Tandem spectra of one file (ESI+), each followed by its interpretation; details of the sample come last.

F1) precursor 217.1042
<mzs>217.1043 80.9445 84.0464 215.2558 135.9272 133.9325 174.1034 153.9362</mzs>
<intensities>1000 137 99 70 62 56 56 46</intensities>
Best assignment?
Reads as inorganic or metal-containing ion. This scan alone may not settle the call. (p = 0.77). Retention 12.6 min.

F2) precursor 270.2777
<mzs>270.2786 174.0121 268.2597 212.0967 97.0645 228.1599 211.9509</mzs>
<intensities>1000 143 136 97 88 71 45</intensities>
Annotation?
Tentative composition C17H36NO+. This scan alone may not settle the call. Retention 12.3 min.

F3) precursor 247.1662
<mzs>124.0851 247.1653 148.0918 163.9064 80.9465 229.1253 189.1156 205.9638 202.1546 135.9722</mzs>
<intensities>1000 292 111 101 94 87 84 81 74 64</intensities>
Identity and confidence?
Tentative composition C12H19N6+. This scan alone may not settle the call. Some main peaks are unassigned, so the spectrum may be mixed. Retention 12.6 min.

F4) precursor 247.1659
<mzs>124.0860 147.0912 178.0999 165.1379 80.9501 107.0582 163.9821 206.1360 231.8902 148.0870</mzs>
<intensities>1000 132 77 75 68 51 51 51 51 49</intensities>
<label>"C6H10N3+" "C9H11N2+" "" "C10H17N2+ (C2H2N4 lost)" "" "" "" "" "" "C8H10N3+ (C4H9N3 lost)"</label>
Best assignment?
Tentative composition C12H19N6+. This spectrum alone may not be enough to confirm it. (p = 0.75). Retention 12.6 min.

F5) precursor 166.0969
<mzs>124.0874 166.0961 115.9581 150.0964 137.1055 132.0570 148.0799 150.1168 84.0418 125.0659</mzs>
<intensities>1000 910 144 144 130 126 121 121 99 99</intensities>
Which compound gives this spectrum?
The ion is C8H12N3O+. This scan alone may not settle the call. Retention 12.1 min.

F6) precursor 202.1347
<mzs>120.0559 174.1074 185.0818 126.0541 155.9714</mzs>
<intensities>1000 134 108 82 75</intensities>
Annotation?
Ranked ion formulas (unconfirmed): C12H16N3+ (score 0.11, explains 44%). Retention 12.3 min.

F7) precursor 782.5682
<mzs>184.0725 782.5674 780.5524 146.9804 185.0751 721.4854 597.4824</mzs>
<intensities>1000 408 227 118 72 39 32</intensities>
<label>"C5H15NO4P+" "C44H81NO8P+ (precursor)" "" "" "" "" ""</label>
Which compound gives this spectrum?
Tentative composition C44H81NO8P+. Class: Glycerophospholipids. (p = 0.70). Retention 12.4 min.

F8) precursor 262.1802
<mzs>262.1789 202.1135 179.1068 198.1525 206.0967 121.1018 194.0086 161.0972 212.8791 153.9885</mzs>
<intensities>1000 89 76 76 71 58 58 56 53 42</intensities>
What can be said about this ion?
Tentative composition C16H24NO2+. Retention 12.2 min.

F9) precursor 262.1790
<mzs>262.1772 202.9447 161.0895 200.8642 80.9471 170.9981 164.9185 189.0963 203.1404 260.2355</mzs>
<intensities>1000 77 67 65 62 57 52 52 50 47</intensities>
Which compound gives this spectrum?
Tentative composition C16H24NO2+. This scan alone may not settle the call. Retention 12.7 min.

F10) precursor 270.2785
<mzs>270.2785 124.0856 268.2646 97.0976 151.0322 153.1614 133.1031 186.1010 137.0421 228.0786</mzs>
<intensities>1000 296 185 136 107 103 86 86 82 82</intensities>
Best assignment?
Tentative composition C17H36NO+. Retention 12.4 min.

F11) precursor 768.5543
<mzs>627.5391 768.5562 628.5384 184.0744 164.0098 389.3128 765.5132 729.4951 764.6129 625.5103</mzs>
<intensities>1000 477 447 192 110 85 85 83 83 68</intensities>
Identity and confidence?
Tentative composition C43H79NO8P+. Retention 12.3 min.

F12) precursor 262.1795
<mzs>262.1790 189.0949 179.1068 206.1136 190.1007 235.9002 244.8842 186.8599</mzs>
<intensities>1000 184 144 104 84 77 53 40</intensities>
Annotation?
Tentative composition C16H24NO2+. Retention 12.1 min.

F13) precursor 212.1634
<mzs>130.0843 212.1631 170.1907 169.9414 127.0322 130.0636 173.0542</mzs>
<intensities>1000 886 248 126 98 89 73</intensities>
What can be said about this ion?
Tentative composition C12H22NO2+. This scan alone may not settle the call. Retention 12.2 min.

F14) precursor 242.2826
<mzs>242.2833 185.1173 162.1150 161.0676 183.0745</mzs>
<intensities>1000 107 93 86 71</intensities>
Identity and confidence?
Tentative composition C16H36N+. Retention 12.5 min.

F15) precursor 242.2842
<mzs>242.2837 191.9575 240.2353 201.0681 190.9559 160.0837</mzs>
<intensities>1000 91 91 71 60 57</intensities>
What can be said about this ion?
The ion is C16H36N+. Retention 12.2 min.

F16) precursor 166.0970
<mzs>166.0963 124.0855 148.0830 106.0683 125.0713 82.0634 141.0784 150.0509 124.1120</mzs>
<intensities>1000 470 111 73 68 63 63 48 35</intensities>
<label>"C8H12N3O+ (precursor)" "C6H10N3+ (C2H2O lost)" "" "" "C6H9N2O+ (C2H3N lost)" "" "" "" ""</label>
Identity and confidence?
Likely formula C8H11N3O ([M+H]+, ion C8H12N3O+). (p = 0.78). Retention 12.1 min.
Structure candidates for C8H11N3O [M+H]+, most likely first: CC(=O)Nc1cc(C)cc(N)n1 (in silico) 6% | CC(=O)Nc1ccc(C)c(N)n1 (in silico) 3% | CC(=O)Nc1nc(N)ccc1C (in silico) 3% | something else 88%

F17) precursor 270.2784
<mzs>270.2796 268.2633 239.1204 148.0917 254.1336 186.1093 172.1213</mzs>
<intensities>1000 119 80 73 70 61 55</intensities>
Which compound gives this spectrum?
Tentative composition C17H36NO+. Retention 12.3 min.

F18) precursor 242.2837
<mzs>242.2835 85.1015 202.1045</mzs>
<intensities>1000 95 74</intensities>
<label>"C16H36N+ (precursor)" "C6H13+" ""</label>
Annotation?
Tentative composition C16H36N+. Class: Organonitrogen compounds. This scan alone may not settle the call. (p = 0.85). Retention 12.6 min.

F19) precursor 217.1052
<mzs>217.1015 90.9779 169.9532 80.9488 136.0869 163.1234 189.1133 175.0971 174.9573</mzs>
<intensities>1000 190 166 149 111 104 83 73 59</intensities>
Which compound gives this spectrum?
Reads as inorganic or metal-containing ion. This scan alone may not settle the call. (p = 0.74). Retention 12.7 min.

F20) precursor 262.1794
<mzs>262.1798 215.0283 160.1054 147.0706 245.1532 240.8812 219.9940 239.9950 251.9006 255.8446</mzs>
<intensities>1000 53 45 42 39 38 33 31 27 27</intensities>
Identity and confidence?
Tentative composition C16H24NO2+. Retention 12.7 min.

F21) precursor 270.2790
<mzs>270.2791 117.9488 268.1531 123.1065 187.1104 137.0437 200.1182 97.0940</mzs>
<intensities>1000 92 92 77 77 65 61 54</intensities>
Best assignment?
Tentative composition C17H36NO+. This scan alone may not settle the call. Retention 12.2 min.

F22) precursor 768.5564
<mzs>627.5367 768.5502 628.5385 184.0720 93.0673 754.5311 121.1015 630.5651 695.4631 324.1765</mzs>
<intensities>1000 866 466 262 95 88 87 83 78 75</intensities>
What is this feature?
Tentative composition C43H79NO8P+. Retention 12.4 min.

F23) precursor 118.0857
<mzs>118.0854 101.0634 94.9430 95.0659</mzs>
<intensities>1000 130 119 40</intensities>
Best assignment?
Tentative composition C5H12NO2+. Retention 12.4 min.

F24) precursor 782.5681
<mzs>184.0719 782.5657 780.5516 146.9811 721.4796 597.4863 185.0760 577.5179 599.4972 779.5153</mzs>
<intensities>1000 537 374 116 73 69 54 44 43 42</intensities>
<label>"C5H15NO4P+" "C44H81NO8P+ (precursor)" "" "" "" "C39H65O4+" "" "C37H69O4+" "C39H67O4+" ""</label>
What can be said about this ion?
Tentative composition C44H81NO8P+. Class: Glycerophospholipids. (p = 0.70). Retention 12.4 min.

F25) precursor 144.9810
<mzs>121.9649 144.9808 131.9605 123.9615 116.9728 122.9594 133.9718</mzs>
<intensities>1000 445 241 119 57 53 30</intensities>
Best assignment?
Reads as inorganic or metal-containing ion. (p = 0.80). Retention 12.5 min.

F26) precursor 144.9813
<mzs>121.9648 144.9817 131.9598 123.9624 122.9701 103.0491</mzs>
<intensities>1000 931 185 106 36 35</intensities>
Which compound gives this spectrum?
Reads as inorganic or metal-containing ion. (p = 0.80). Retention 12.4 min.

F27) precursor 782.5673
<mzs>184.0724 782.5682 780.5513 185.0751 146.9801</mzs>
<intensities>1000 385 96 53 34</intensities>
<label>"C5H15NO4P+" "C44H81NO8P+ (precursor)" "" "" ""</label>
Annotation?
Tentative composition C44H81NO8P+. Class: Glycerophospholipids. (p = 0.70). Retention 12.2 min.

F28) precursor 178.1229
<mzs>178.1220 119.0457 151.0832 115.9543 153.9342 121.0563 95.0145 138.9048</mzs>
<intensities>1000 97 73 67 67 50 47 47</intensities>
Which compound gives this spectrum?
Tentative composition C11H16NO+. This scan alone may not settle the call. Retention 12.6 min.

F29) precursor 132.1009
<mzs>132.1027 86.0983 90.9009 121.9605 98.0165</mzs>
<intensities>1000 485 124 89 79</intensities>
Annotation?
Tentative composition C6H14NO2+. Retention 12.7 min.

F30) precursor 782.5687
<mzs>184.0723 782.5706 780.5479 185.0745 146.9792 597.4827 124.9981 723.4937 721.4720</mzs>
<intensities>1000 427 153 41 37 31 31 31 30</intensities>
<label>"C5H15NO4P+" "C44H81NO8P+ (precursor)" "" "" "" "" "" "" ""</label>
What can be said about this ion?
Tentative composition C44H81NO8P+. Class: Glycerophospholipids. (p = 0.70). Retention 12.2 min.

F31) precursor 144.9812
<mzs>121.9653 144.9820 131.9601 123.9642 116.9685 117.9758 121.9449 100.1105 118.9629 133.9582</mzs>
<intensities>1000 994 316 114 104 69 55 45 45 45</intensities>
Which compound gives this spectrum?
Reads as inorganic or metal-containing ion. (p = 0.80). Retention 12.4 min.

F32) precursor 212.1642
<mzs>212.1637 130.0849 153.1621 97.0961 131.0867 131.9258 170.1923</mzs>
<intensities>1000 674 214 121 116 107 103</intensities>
<label>"C12H22NO2+ (precursor)" "C6H12NO2+ (C6H10 lost)" "C11H21+ (CHNO2 lost)" "" "" "" ""</label>
What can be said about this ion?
Likely formula C12H21NO2 ([M+H]+, ion C12H22NO2+). This scan alone may not settle the call. (p = 0.79). Retention 12.7 min.
Structure candidates for C12H21NO2 [M+H]+, most likely first: 1-(cyclohexylamino)cyclopentane-1-carboxylic acid, O=C(O)C1(NC2CCCCC2)CCCC1 45% | cyclohexyl piperidine-2-carboxylate, O=C(OC1CCCCC1)C1CCCCN1 4% | something else 51%

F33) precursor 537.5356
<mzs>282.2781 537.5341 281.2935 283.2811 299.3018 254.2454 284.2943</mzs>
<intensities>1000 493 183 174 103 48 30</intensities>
<label>"C18H36NO+" "C34H69N2O2+ (precursor)" "C18H37N2+" "" "" "C16H32NO+" ""</label>
Best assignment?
Tentatively N-[2-(hexadecanoylamino)ethyl]hexadecanamide, CCCCCCCCCCCCCCCC(=O)NCCNC(=O)CCCCCCCCCCCCCCC or a related isomer (C34H68N2O2, [M+H]+). This scan alone may not settle the call. (p = 0.60). Retention 12.9 min.
Structure candidates for C34H68N2O2 [M+H]+, most likely first: N-[2-(hexadecanoylamino)ethyl]hexadecanamide, CCCCCCCCCCCCCCCC(=O)NCCNC(=O)CCCCCCCCCCCCCCC 60% | something else 40%

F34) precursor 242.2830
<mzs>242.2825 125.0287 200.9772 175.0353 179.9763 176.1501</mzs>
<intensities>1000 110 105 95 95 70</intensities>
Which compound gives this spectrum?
Tentative composition C16H36N+. Retention 12.7 min.

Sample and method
Source: Mus musculus
Acquired on: Bruker impact HD (Q-TOF)
Sample: time: embryonic day 15.5
Project: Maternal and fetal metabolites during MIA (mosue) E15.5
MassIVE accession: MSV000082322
